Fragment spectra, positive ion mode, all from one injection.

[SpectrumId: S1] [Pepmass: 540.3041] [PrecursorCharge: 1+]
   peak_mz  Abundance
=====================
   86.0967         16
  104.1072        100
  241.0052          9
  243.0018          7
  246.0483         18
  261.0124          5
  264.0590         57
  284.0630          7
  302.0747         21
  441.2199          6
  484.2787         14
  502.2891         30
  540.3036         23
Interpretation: Small ions: 104.1072 C5H14NO+, 86.0967 C5H12N+. Possible markers: 104.1072 (choline), 86.0967 (leucine or isoleucine immonium). No confident formula. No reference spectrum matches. Eluted at 10.2 min.

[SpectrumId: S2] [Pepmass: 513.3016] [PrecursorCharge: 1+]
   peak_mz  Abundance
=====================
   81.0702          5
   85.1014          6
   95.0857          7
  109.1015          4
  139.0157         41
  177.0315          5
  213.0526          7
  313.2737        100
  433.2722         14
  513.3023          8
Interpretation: Small ions: 95.0857 C7H11+, 85.1014 C6H13+. No confident formula. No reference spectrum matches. Eluted at 10.3 min.

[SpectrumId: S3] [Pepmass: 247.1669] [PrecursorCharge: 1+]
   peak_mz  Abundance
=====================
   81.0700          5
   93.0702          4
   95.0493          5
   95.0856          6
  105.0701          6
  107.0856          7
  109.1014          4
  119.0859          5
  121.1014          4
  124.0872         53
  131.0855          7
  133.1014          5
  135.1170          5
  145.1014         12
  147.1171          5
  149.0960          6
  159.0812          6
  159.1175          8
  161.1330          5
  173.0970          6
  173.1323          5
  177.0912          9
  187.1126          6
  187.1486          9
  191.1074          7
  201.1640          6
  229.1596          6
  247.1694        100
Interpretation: The ion at 124.0872 would be the monomer if this is a proton-bound dimer. Small ions: 173.1323 C13H17+, 135.1170 C10H15+, 121.1014 C9H13+, 109.1014 C8H13+, 107.0856 C8H11+, 95.0856 C7H11+, 93.0702 C7H9+, 81.0700 C6H9+. No confident formula. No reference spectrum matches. Eluted at 10.2 min.

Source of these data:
Source given for the study: Pseudonitzschia
Instrument: Q-Exactive
Preparation in this study: Solid phase extraction (PPL) of water, eluted with methanol; reverse phase C18 LC-MS, Q Exactive, positive electrospray.
Extract: unfiltered
Setting: coastal seawater site
Material: coastal seawater dissolved organic matter
Title: Pseudonitzschia Metabolomes
